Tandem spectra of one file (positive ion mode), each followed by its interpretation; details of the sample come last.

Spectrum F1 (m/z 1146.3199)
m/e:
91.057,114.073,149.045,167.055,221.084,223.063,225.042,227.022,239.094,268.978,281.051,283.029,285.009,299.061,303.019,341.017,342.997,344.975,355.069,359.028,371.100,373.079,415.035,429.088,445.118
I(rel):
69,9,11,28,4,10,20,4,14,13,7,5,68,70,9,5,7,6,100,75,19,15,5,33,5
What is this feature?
Likely siloxane background ion. Estimated probability 0.95. RT 13.0 min.

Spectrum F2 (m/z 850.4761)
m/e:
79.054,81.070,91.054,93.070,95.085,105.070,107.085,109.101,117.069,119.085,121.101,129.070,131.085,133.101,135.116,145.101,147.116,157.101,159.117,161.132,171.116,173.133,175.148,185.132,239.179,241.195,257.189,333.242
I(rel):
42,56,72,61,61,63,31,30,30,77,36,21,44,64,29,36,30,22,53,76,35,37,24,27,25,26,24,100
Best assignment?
Low-mass fragments fit 173.133 C13H17+, 171.116 C13H15+, 161.132 C12H17+, 157.101 C12H13+, 147.116 C11H15+, 135.116 C10H15+, 131.085 C10H11+, 129.070 C10H9+, 119.085 C9H11+, 117.069 C9H9+, 109.101 C8H13+, 107.085 C8H11+, 105.070 C8H9+, 95.085 C7H11+, 93.070 C7H9+, 91.054 C7H7+, 81.070 C6H9+, 79.054 C6H7+. Possible markers: 91.054 (benzyl or tropylium). RT 13.1 min.

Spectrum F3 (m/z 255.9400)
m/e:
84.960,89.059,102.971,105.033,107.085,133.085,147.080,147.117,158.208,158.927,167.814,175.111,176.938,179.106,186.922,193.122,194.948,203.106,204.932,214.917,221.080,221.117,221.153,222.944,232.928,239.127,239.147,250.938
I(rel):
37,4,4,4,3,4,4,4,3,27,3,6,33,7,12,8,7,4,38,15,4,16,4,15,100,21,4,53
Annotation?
Likely inorganic or metal-containing ion. Estimated probability 0.80. RT 14.8 min.
